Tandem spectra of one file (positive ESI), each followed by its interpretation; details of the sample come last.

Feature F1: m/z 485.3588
**STRONG, > 15 %** 102.091 [C5H12NO+], 302.197 [C15H28NO5+], 368.885, 428.852, 446.863, 485.358 [C26H49N2O6+ (precursor)]
**WEAK, ≤ 15 %** 123.116 [C9H15+], 128.105, 184.169 [C11H22NO+], 386.897
-> Likely formula C26H48N2O6 ([M+H]+, ion C26H49N2O6+). Estimated probability 0.80. RT = 1.7 min.
Possible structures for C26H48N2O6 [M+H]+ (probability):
- CC1(C)CC(OC(=O)CCC(=O)OC2CC(C)(C)N(CCO)C(C)(C)C2)CC(C)(C)N1CCO (45%)
- CC(O)N1C(C)(C)CC(OC(=O)CCC(=O)OC2CC(C)(C)N(C(C)O)C(C)(C)C2)CC1(C)C (9%)
- CCON1C(C)(C)CC(OC(=O)CCC(=O)OC2CC(C)(C)N(OCC)C(C)(C)C2)CC1(C)C (5%)
- CC(C)C1CC(OC(=O)CCC(=O)OC2CC(C(C)C)N(O)C(C(C)C)C2)CC(C(C)C)N1O (4%)
- CC1(C)CC(C(CC(=O)O)(C(=O)O)C2CC(C)(C)N(CCO)C(C)(C)C2)CC(C)(C)N1CCO (4%)
- other (33%)

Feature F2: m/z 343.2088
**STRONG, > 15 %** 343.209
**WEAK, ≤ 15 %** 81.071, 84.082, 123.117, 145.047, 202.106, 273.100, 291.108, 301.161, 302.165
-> Mass differences fit C3H6 to 301.161. Fragments with one fitting formula: 123.117 C9H15+, 84.082 C5H10N+, 81.071 C6H9+. RT = 4.3 min

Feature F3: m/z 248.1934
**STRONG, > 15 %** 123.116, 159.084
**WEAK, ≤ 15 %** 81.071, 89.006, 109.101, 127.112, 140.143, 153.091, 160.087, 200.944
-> Unassigned. RT = 3.3 min

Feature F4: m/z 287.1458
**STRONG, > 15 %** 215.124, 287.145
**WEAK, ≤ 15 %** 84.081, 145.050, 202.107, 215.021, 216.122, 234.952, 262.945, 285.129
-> Fragments with one fitting formula: 84.081 C5H10N+. RT = 3.3 min

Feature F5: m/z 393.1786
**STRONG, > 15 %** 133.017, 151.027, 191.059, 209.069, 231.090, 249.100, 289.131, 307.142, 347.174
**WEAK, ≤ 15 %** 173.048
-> Mass differences fit CH2O2 to 347.174. Candidate ion formulas, none certain: C15H29N4O6S+ (93% of fragment height); C21H26N2NaO4+ (93% of fragment height). RT = 3.8 min

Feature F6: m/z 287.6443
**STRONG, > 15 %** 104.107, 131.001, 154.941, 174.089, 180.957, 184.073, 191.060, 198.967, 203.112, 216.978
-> No confident match or formula. RT = 5.2 min

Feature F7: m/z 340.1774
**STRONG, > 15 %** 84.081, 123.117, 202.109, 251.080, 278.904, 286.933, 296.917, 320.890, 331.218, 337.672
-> Fragments with one fitting formula: 123.117 C9H15+, 84.081 C5H10N+. RT = 3.5 min

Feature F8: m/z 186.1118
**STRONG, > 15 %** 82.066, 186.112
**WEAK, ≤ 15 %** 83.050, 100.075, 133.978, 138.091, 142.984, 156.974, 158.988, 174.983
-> Fragments with one fitting formula: 83.050 C5H7O+, 82.066 C5H8N+. RT = 0.5 min

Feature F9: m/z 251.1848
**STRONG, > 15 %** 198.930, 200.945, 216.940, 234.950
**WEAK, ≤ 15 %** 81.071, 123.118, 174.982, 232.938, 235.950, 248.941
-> Fragments with one fitting formula: 81.071 C6H9+. RT = 3.3 min

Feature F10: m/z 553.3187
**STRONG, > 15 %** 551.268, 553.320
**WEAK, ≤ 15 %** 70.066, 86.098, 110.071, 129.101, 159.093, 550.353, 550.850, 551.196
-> Fragments with one fitting formula: 86.098 C5H12N+, 70.066 C4H8N+. RT = 3.6 min

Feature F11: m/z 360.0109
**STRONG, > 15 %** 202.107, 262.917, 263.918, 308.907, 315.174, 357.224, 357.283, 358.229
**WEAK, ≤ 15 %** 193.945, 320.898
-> Unassigned. RT = 4.8 min

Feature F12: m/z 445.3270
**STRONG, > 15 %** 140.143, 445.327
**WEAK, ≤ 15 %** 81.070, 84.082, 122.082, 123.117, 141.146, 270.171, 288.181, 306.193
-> Candidate ion formulas, none certain: C23H45N2O6+ (80% of fragment height). The first would be C23H44N2O6 as [M+H]+. Under C23H45N2O6+: peaks explained: 306.193 C14H28NO6+, 288.181 C14H26NO5+, 140.143 C9H18N+, 123.117 C9H15+. RT = 3.6 min

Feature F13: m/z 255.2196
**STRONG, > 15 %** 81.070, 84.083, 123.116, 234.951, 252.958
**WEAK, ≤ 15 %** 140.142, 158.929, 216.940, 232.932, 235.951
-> No confident match or formula. RT = 4.4 min

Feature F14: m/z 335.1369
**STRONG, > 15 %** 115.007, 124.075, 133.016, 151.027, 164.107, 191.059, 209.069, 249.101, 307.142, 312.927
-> Mass differences fit CO to 307.142. Candidate ion formulas, none certain: C12H23N4O5S+ (91% of fragment height). RT = 3.3 min

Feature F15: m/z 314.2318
**STRONG, > 15 %** 81.071 [C6H9+], 123.116 [C9H15+], 140.143 [C9H18N+], 143.094, 145.049 [C6H9O4+], 149.059 [C9H9O2+], 202.106 [C9H16NO4+], 314.232 [C17H32NO4+ (precursor)]
**WEAK, ≤ 15 %** 83.086 [C6H11+], 84.081 [C5H10N+]
-> Ion formula probably C17H32NO4+. Estimated probability 0.72. RT = 3.4 min

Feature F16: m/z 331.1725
**STRONG, > 15 %** 331.172 [C14H28NaO7+ (precursor)]
**WEAK, ≤ 15 %** 155.070 [C8H11O3+], 202.103, 215.124 [C9H20NaO4+], 245.068, 251.044, 259.151 [C11H24NaO5+ (loss of C3H4O2)], 263.080, 273.166 [C12H26NaO5+ (loss of C2H2O2)], 329.157
-> Likely formula C14H28O7 ([M+Na]+, ion C14H28NaO7+). Estimated probability 0.86. RT = 3.5 min.
Possible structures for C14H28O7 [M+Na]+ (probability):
- CCCOCCOCCOCCOCCOCCC(=O)O (17%)
- 2-[2-[2-[2-(2-butoxyethoxy)ethoxy]ethoxy]ethoxy]acetic acid, CCCCOCCOCCOCCOCCOCC(=O)O (11%)
- CC(CO)OCC(C)OCC(C)OCC(C)OCC(=O)O (4%)
- other (68%)

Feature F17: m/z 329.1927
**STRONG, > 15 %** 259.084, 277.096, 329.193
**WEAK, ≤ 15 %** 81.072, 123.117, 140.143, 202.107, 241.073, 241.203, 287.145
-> Mass differences fit C3H6 to 287.145. Fragments with one fitting formula: 140.143 C9H18N+, 123.117 C9H15+. RT = 4.0 min

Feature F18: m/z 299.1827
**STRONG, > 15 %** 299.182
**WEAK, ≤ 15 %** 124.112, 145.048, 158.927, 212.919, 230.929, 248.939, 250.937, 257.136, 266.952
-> Mass differences fit C3H6 to 257.136. Fragments with one fitting formula: 124.112 C8H14N+. RT = 4.3 min

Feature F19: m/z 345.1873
**STRONG, > 15 %** 273.166 [C12H26NaO5+ (loss of C3H4O2)], 345.188 [C15H30NaO7+ (precursor)]
**WEAK, ≤ 15 %** 123.116, 191.057, 202.107, 209.069, 271.152, 274.172, 329.194, 343.173
-> Likely formula C15H30O7 ([M+Na]+, ion C15H30NaO7+). Estimated probability 0.87. RT = 3.8 min.
Possible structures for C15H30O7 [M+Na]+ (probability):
- CCCCOCCOCCOCCOCCOCCC(=O)O (48%)
- CC(O)COC(C)COC(C)COC(C)COCCC(=O)O (8%)
- other (44%)

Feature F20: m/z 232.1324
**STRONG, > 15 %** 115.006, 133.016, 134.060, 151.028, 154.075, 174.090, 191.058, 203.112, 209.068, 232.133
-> Ion formula probably C14H18NO2+. Much of the strong signal is not assigned to this ion. RT = 4.5 min

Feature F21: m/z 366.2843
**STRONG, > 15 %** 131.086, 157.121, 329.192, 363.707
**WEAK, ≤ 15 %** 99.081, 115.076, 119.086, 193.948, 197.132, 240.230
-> The ion is C18H40NO6+. Another ion of the same compound would help confirm this. RT = 5.1 min

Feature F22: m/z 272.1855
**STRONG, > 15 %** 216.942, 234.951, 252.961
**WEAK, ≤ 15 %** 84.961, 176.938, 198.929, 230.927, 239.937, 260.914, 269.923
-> Likely inorganic or metal-containing ion. Estimated probability 0.80. RT = 2.0 min

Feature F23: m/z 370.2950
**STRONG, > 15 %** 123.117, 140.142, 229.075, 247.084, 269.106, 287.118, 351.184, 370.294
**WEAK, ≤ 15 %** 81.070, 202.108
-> Ion formula probably C21H40NO4+. RT = 4.7 min

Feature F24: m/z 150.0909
**STRONG, > 15 %** 106.064 [C7H8N+ (loss of C2H4O)], 107.073, 108.080 [C7H10N+ (loss of C2H2O)], 150.091 [C9H12NO+ (precursor)]
**WEAK, ≤ 15 %** 60.990, 92.049 [C6H6N+ (loss of C3H6O)], 110.060 [C6H8NO+ (loss of C3H4)], 116.931, 122.021, 133.975
-> Likely formula C9H11NO ([M+H]+, ion C9H12NO+). Estimated probability 0.73. RT = 0.4 min

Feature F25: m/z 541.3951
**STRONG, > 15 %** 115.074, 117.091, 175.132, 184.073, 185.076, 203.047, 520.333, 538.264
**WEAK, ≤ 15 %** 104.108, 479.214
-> Fragments with one fitting formula: 104.108 C5H14NO+. RT = 5.2 min

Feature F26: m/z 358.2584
**STRONG, > 15 %** 123.117 [C9H15+], 358.258 [C19H36NO5+ (precursor)]
**WEAK, ≤ 15 %** 81.071 [C6H9+], 95.086 [C7H11+], 110.071, 140.142, 262.921, 299.901, 356.195, 356.243
-> Ion formula probably C19H36NO5+. This spectrum alone may not be enough to confirm it. Estimated probability 0.54. RT = 3.4 min

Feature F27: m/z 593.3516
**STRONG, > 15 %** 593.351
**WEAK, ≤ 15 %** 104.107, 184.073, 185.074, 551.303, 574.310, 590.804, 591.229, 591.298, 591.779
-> Mass differences fit C3H6 to 551.303. Fragments with one fitting formula: 104.107 C5H14NO+. RT = 4.5 min

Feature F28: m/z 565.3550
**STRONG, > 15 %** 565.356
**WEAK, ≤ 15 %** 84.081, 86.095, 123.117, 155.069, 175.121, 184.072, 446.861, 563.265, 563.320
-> Fragments with one fitting formula: 123.117 C9H15+, 84.081 C5H10N+. RT = 4.5 min

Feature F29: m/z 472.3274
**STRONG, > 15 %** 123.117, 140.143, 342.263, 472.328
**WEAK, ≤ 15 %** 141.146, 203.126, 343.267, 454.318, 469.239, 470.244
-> Mass differences fit H2O to 454.318. Fragments with one fitting formula: 140.143 C9H18N+, 123.117 C9H15+. RT = 4.3 min

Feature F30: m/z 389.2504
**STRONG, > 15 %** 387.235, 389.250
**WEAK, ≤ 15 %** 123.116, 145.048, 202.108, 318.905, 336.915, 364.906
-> Candidate ion formulas, none certain: C18H38NaO7+ (69% of fragment height). RT = 4.3 min

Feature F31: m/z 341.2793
**STRONG, > 15 %** 81.071 [C6H9+], 84.082 [C5H10N+], 123.116 [C9H15+], 184.132 [C10H18NO2+], 202.104, 268.190 [C15H26NO3+ (loss of C4H11N)], 341.279 [C19H37N2O3+ (precursor)]
**WEAK, ≤ 15 %** 140.143 [C9H18N+], 145.049, 324.248
-> Tentatively CC1(C)CC(NC(=O)CCCCCCCCC(=O)O)CC(C)(C)N1 (C19H36N2O3, [M+H]+). Estimated probability 0.62. RT = 3.4 min.
Possible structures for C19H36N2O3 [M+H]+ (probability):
- CC1(C)CC(NC(=O)CCCCCCCCC(=O)O)CC(C)(C)N1 (62%)
- other (38%)

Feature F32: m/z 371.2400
**STRONG, > 15 %** 371.240 [C18H36NaO6+ (precursor)]
**WEAK, ≤ 15 %** 329.193 [C15H30NaO6+ (loss of C3H6)], 330.198
-> Likely formula C18H36O6 ([M+Na]+, ion C18H36NaO6+). Estimated probability 0.96. RT = 5.1 min

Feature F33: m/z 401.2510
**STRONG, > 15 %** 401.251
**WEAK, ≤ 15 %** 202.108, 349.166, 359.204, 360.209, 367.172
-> Mass differences fit C3H6 to 359.204. Candidate ion formulas, none certain: C25H37O2S+ (65% of fragment height). RT = 4.8 min

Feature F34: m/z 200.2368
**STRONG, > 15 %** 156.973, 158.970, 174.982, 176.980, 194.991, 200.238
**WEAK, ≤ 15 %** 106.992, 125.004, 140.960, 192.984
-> Ion formula probably C13H30N+. Much of the strong signal is not assigned to this ion. RT = 4.8 min

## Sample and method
Species: Mus musculus
Instrument: impact
Preparation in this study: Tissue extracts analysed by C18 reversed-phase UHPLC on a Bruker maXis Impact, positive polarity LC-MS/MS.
Method: C18 RP-UHPLC positive maXis Impact
Material: vagina
Treatment: Candida colonization
Accession: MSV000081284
